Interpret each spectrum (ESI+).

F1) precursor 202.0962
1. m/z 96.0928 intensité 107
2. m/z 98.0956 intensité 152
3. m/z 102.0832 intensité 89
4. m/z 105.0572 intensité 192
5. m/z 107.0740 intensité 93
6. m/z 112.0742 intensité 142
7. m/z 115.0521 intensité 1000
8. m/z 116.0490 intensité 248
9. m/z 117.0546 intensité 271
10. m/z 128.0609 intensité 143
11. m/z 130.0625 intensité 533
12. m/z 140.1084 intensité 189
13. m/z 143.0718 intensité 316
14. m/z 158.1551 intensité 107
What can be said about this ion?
Fragments with one fitting formula: 98.0956 C6H12N+. Elutes at 6.9 min.

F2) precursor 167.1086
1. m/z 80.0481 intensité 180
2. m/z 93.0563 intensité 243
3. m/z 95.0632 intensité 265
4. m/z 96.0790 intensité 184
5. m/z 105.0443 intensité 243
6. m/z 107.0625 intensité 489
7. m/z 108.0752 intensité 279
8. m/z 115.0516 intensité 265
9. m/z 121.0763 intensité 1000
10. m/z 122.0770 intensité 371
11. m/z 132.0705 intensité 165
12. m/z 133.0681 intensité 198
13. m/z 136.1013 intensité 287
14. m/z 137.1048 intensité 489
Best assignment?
Mass differences fit H2O + NH3 to 132.0705. Elutes at 7.3 min.

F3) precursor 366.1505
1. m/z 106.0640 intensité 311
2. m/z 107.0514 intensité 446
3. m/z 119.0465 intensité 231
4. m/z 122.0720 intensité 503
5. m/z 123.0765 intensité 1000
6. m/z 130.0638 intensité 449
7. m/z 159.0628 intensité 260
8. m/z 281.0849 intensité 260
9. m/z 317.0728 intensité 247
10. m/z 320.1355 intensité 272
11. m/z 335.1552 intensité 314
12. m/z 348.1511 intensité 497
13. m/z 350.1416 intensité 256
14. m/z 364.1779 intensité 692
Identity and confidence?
Not annotated. Elutes at 7.5 min.

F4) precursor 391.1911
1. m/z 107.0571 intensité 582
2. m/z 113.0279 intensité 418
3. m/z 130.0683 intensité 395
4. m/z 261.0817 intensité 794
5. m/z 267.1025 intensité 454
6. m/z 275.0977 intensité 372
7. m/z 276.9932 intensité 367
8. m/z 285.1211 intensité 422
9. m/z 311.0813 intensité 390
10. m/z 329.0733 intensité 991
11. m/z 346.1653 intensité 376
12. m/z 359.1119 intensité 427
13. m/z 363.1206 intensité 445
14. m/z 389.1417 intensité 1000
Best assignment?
Mass differences fit CH3NO to 346.1653. Elutes at 7.5 min.

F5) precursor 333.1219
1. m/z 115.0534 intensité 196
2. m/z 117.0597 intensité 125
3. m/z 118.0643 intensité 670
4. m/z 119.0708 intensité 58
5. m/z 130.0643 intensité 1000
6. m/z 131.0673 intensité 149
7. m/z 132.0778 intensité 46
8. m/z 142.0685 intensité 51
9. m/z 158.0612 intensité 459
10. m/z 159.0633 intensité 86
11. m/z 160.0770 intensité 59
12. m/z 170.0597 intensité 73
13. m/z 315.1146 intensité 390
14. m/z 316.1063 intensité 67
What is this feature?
Ion formula probably C20H17N2O3+. Elutes at 7.7 min.
Peak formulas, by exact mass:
- m/z 115.0534 C9H7+
- m/z 118.0643 C8H8N+
- m/z 130.0643 C9H8N+
- m/z 158.0612 C10H8NO+
- m/z 170.0597 C11H8NO+
- m/z 315.1146 C20H15N2O2+
Possible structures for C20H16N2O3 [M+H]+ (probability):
- [2-(1H-indol-3-yl)acetyl] 2-(1H-indol-3-yl)acetate, O=C(Cc1c[nH]c2ccccc12)OC(=O)Cc1c[nH]c2ccccc12: 0.16
- [2-(1H-indol-3-yl)-2-oxoethyl] 2-(1H-indol-3-yl)acetate, O=C(Cc1c[nH]c2ccccc12)OCC(=O)c1c[nH]c2ccccc12: 0.05
- [2-(1H-indol-2-yl)acetyl] 2-(1H-indol-2-yl)acetate, O=C(Cc1cc2ccccc2[nH]1)OC(=O)Cc1cc2ccccc2[nH]1: 0.03
- something else: 0.76

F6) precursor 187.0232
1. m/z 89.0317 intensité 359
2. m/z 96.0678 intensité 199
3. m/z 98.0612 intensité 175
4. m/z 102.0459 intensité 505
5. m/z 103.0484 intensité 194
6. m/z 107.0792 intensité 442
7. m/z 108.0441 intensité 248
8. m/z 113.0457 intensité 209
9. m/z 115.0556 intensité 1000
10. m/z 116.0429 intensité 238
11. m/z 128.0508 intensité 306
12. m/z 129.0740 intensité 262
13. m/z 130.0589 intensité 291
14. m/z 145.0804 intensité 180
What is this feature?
No confident match or formula. Elutes at 7.8 min.

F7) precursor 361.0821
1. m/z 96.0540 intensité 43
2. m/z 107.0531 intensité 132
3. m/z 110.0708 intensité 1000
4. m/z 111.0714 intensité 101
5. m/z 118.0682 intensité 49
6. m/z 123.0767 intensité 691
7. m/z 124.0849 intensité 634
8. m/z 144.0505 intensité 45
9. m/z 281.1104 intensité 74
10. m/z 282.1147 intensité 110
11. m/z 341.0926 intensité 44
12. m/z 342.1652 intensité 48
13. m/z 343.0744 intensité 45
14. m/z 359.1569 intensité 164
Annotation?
Ranked ion formulas (unconfirmed): C12H17N4O7S+ 0.16. Elutes at 8.0 min.

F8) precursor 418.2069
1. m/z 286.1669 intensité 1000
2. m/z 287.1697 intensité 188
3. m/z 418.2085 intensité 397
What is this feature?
Ranked ion formulas (unconfirmed): C19H32NO9+ 0.31. Elutes at 8.0 min.

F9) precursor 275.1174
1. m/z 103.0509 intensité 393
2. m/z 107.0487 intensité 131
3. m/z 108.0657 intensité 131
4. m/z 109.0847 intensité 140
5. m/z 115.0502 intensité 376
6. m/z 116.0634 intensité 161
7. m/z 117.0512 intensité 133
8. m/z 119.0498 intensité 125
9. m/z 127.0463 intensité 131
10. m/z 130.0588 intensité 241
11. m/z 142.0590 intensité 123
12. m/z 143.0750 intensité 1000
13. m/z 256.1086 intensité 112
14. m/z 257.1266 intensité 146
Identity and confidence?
Mass differences fit C5H8O4 to 143.0750. Elutes at 8.1 min.

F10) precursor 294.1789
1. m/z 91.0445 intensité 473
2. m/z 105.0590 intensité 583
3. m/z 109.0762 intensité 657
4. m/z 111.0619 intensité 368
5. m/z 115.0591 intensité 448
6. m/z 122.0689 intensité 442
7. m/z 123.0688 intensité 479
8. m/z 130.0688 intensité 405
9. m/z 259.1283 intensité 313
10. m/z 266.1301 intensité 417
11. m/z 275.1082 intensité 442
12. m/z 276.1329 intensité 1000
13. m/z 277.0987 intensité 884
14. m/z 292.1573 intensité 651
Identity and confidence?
Fragments with one fitting formula: 109.0762 C6H9N2+. Elutes at 8.2 min.

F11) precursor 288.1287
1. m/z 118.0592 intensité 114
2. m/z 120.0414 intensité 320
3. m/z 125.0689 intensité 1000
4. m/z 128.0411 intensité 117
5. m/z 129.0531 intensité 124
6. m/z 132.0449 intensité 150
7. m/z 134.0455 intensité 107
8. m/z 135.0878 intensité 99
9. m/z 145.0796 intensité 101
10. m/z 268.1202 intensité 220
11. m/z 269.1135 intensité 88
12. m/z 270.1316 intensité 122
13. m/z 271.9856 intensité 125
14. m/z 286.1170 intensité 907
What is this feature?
Mass differences fit HF to 268.1202. Elutes at 8.5 min.

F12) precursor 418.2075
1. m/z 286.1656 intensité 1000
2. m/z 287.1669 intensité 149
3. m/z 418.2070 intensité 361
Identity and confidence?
Mass differences fit C5H8O4 to 286.1656. Elutes at 8.7 min.

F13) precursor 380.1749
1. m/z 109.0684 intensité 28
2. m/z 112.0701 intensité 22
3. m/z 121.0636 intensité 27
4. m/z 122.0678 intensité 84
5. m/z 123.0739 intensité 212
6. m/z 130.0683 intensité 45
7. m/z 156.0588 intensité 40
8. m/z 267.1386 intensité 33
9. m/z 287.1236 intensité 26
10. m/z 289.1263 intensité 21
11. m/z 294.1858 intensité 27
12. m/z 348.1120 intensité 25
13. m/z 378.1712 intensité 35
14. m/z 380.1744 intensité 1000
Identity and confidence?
Unknown. Elutes at 8.8 min.

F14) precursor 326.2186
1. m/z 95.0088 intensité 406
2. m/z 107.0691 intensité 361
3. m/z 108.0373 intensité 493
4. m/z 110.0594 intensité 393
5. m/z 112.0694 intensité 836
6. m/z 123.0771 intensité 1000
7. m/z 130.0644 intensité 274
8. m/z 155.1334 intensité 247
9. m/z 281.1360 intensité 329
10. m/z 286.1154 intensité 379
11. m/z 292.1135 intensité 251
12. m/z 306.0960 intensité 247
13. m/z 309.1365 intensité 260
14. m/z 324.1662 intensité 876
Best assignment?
Fragments with one fitting formula: 107.0691 C4H11O3+. Elutes at 8.9 min.

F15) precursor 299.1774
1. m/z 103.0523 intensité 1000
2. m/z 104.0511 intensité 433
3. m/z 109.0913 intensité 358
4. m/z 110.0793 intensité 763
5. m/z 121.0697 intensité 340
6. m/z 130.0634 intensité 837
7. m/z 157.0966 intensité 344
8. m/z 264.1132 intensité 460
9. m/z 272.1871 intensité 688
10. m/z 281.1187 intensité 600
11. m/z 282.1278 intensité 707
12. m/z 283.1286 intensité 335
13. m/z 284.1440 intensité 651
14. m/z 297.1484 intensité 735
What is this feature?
Not annotated. Elutes at 9.1 min.

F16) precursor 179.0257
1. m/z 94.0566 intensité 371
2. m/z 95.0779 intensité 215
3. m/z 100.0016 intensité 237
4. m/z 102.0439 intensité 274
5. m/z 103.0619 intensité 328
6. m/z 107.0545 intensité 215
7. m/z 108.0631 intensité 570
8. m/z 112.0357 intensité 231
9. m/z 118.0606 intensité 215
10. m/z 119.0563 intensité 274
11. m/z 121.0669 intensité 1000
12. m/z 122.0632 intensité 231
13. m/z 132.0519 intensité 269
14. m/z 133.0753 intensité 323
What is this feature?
No annotation. Elutes at 9.4 min.

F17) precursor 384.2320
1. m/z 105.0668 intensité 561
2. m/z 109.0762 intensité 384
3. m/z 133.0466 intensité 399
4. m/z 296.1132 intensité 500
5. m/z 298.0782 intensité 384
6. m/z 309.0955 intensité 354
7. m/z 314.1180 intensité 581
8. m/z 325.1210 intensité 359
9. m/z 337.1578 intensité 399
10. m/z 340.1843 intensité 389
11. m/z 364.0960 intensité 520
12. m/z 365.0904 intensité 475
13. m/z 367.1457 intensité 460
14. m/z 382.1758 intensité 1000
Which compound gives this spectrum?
Fragments with one fitting formula: 109.0762 C6H9N2+. Elutes at 9.5 min.

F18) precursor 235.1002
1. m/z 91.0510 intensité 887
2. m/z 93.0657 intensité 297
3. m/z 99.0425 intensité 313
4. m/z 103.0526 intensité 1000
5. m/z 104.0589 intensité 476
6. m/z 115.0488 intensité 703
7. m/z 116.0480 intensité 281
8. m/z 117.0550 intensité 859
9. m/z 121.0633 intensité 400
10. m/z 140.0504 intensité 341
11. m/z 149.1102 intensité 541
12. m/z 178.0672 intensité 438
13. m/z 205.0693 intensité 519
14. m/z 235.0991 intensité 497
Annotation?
Unknown. Elutes at 9.5 min.

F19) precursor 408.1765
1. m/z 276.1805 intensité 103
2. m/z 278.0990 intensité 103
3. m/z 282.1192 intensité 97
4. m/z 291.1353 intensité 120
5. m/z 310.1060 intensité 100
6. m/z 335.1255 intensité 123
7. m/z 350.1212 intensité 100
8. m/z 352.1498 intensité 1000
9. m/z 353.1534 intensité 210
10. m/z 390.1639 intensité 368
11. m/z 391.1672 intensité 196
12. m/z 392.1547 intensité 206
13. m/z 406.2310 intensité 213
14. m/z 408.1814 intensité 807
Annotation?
Ranked ion formulas (unconfirmed): C20H24F2N3O4+ 0.86. If right, neutral C20H23F2N3O4, [M+H]+. Under C20H24F2N3O4+: fragments: 390.1639 C20H22F2N3O3+, 350.1212 C18H18F2NO4+. Mass differences fit H2O to 390.1639. Elutes at 9.7 min.

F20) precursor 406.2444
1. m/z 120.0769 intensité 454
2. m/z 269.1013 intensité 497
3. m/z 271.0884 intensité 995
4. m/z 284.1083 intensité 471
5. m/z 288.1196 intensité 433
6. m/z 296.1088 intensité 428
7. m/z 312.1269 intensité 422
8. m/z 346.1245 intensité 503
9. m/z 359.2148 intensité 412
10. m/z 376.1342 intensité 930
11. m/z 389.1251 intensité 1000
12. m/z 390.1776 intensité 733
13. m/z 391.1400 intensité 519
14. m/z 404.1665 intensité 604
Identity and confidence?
Unknown. Elutes at 9.7 min.

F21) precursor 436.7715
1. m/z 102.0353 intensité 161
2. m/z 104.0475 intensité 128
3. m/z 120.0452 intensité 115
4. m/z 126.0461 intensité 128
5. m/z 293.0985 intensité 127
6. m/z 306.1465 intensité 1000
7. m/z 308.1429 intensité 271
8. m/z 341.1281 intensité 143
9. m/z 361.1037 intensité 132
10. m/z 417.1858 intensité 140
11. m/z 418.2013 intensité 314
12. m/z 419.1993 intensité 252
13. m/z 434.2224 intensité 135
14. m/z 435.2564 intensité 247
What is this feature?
No confident match or formula. Elutes at 9.9 min.

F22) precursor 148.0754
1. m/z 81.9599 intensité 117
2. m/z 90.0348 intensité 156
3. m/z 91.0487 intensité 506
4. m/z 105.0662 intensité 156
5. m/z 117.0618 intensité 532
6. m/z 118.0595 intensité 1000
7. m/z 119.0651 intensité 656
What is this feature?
Likely formula C9H9NO ([M+H]+, ion C9H10NO+). Much of the strong signal is not assigned to this ion. Elutes at 10.0 min.

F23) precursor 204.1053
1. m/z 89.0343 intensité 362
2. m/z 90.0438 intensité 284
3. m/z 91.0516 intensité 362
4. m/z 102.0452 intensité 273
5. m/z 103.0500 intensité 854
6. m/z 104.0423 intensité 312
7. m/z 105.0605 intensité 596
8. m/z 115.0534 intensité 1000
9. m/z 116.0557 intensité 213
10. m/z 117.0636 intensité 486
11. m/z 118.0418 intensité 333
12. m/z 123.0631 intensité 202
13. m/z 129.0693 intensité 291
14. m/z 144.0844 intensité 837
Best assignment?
Mass differences fit C2H4O2 to 144.0844. Fragments with one fitting formula: 117.0636 C4H9N2O2+. Elutes at 10.2 min.

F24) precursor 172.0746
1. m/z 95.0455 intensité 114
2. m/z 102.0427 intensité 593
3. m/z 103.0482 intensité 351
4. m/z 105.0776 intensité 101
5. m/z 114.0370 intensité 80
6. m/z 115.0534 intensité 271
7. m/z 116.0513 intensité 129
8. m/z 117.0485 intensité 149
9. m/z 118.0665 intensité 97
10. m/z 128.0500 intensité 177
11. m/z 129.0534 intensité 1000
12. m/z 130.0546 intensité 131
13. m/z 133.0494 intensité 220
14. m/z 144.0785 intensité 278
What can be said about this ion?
Mass differences fit CO to 144.0785. Elutes at 10.2 min.

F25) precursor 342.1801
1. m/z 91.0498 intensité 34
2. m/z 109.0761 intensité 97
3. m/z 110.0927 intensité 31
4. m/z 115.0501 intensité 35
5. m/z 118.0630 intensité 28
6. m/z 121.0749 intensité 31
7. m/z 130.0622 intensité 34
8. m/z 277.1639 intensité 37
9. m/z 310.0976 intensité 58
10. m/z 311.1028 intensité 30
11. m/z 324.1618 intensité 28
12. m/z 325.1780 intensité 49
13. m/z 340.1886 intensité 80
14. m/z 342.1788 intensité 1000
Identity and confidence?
Fragments with one fitting formula: 109.0761 C6H9N2+. Elutes at 10.3 min.

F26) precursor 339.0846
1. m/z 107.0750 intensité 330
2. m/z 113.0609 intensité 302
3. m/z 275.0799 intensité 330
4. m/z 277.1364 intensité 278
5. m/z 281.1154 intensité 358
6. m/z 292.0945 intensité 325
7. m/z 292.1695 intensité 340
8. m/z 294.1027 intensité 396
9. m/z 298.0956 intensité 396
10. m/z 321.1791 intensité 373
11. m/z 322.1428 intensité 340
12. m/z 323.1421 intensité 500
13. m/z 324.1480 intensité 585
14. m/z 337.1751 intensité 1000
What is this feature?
Fragments with one fitting formula: 113.0609 C6H9O2+. Elutes at 11.1 min.

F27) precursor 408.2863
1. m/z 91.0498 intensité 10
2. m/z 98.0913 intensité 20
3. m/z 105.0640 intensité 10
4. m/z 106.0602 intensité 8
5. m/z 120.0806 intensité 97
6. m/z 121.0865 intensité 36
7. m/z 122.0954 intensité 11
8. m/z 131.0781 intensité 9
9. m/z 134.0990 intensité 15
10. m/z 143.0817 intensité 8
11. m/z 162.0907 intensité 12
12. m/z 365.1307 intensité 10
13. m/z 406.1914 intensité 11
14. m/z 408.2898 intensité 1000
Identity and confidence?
Ranked ion formulas (unconfirmed): C22H38N3O4+ 0.10. Fragments with one fitting formula: 105.0640 C3H9N2O2+. Elutes at 11.1 min.

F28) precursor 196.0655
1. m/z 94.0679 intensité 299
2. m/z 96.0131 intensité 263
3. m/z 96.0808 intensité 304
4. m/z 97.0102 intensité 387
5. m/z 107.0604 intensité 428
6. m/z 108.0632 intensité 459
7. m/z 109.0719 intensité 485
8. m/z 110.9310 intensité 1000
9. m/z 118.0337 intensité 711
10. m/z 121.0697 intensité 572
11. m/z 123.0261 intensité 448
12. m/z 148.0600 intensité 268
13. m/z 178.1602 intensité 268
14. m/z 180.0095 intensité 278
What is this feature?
Mass differences fit CH4S to 148.0600. Elutes at 11.2 min.

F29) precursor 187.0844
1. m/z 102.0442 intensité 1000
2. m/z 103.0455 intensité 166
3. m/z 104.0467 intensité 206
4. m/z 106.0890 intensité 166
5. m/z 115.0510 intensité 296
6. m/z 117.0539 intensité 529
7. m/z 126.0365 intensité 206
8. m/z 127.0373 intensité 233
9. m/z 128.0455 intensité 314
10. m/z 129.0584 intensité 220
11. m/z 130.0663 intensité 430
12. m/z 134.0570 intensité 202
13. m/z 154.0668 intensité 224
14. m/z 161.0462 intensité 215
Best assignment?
Ion formula probably C11H11N2O+. This scan alone may not settle the call. Much of the strong signal is not assigned to this ion. Elutes at 11.4 min.

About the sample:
Organism or sample type: Bacteria (unidentified marine isolate)
Instrument: micrOTOF-Q II
Run details: method: C18 reverse phase, ESI positive, micrOTOF-Q II; medium: A1 liquid medium; insecticidal activity class: C; extract: ethyl acetate; material: bacterial culture extract
Study: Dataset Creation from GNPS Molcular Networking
Keywords: Marine, Bacteria
